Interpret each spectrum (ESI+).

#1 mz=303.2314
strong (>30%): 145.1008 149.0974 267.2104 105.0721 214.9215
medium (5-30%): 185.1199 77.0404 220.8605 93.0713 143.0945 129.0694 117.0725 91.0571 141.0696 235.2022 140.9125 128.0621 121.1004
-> Losses from the precursor: 2 H2O to 267.2104. Candidate ion formulas, none certain: C20H31O2+, score 0.68. Under C20H31O2+: fragments: 267.2104 C20H27+, 149.0974 C10H13O+, 145.1008 C11H13+, 141.0696 C11H9+, 129.0694 C10H9+, 121.1004 C9H13+. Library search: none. tR 27.8 min.

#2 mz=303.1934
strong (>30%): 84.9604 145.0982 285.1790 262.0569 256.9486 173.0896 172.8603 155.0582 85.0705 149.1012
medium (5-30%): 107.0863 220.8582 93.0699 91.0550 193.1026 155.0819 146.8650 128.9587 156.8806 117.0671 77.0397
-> Small ions: 107.0863 C8H11+, 93.0699 C7H9+, 91.0550 C7H7+, 77.0397 C6H5+. Possible markers: 91.0550 (benzyl or tropylium). No formula scored well. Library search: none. tR 27.9 min.

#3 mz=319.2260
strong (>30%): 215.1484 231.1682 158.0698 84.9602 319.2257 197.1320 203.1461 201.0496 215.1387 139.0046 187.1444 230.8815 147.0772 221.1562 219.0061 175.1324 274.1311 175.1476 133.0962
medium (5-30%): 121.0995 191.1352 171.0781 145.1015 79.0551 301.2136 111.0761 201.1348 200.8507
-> Tentative composition C20H31O3+. Some main peaks are unassigned, so the spectrum may be mixed. tR 28.0 min.

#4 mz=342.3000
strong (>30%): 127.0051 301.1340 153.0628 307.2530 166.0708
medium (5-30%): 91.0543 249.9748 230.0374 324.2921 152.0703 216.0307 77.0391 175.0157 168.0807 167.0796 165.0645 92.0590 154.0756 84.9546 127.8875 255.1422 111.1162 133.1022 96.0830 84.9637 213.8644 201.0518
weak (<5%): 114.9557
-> Losses from the precursor: H2O to 324.2921. Small ions: 133.1022 C10H13+, 111.1162 C8H15+, 91.0543 C7H7+, 77.0391 C6H5+. Possible markers: 91.0543 (benzyl or tropylium). No formula scored well. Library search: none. tR 28.0 min.

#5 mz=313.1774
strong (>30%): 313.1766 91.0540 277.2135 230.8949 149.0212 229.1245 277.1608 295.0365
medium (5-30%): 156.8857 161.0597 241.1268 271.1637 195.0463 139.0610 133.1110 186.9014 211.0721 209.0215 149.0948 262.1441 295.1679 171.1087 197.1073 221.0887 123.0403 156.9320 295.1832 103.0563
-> Losses from the precursor: H2O to 295.1679. Small ions: 91.0540 C7H7+. Possible markers: 91.0540 (benzyl or tropylium). No formula scored well. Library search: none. tR 28.0 min.

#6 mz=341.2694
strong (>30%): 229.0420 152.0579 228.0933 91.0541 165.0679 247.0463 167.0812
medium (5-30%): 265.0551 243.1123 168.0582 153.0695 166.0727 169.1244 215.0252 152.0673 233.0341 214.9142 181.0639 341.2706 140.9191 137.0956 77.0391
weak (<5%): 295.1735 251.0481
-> Small ions: 91.0541 C7H7+, 77.0391 C6H5+. Possible markers: 91.0541 (benzyl or tropylium). No formula scored well. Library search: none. tR 28.0 min.

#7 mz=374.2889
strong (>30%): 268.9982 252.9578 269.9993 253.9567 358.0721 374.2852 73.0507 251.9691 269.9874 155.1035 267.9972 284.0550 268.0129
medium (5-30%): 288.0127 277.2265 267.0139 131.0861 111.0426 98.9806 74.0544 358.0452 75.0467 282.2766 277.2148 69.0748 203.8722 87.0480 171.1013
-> Small ions: 131.0861 C10H11+. No formula scored well. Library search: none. tR 28.2 min.

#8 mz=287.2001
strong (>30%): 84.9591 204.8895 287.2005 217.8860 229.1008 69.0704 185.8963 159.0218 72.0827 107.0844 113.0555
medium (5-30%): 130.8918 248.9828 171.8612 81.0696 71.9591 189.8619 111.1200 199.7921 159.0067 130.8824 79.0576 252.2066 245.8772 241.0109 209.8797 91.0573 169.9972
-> Tentative composition C19H27O2+. Some main peaks are unassigned, so the spectrum may be mixed. tR 28.2 min.

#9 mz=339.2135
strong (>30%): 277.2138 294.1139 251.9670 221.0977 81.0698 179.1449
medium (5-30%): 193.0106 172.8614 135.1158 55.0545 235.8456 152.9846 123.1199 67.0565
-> Small ions: 81.0698 C6H9+, 55.0545 C4H7+. No formula scored well. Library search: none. tR 28.3 min.

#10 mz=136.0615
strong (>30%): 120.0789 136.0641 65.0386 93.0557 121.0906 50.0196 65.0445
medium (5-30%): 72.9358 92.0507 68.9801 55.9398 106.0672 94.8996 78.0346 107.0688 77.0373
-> Losses from the precursor: HNCO to 93.0557. Small ions: 65.0386 C5H5+. No formula scored well. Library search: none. tR 28.5 min.

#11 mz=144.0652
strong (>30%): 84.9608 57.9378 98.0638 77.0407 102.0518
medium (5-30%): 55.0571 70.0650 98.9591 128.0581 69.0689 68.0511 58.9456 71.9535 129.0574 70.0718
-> Ion C6H10NO3+, likely [M+H]+ of C6H9NO3; structure open. Some main peaks are unassigned, so the spectrum may be mixed. tR 28.6 min.

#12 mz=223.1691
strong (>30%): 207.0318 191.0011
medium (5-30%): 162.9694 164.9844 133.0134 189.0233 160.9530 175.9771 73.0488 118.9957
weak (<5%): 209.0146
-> Tentative composition C14H23O2+. This spectrum alone may not be enough to confirm it. Some main peaks are unassigned, so the spectrum may be mixed. tR 28.6 min.

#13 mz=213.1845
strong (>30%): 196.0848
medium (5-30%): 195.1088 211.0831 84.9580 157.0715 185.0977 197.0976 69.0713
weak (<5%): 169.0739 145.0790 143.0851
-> Tentative composition C13H25O2+. Some main peaks are unassigned, so the spectrum may be mixed. tR 28.6 min.

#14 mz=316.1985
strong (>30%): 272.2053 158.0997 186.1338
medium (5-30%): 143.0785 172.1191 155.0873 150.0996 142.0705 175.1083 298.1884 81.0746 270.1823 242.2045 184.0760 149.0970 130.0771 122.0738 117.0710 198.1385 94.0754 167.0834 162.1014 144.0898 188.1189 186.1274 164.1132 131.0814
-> Tentative composition C20H27O3+. What was isolated is the M+1 isotope of that ion. tR 28.6 min.

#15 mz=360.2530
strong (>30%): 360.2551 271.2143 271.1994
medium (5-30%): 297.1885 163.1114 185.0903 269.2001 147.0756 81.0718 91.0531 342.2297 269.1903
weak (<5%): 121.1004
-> Tentative composition C22H34NO3+. tR 28.6 min.

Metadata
Source given for the study: vinegar
Acquired on: Agilent 5977B,  TripleTOF5600
Material: commercial vinegar
Project: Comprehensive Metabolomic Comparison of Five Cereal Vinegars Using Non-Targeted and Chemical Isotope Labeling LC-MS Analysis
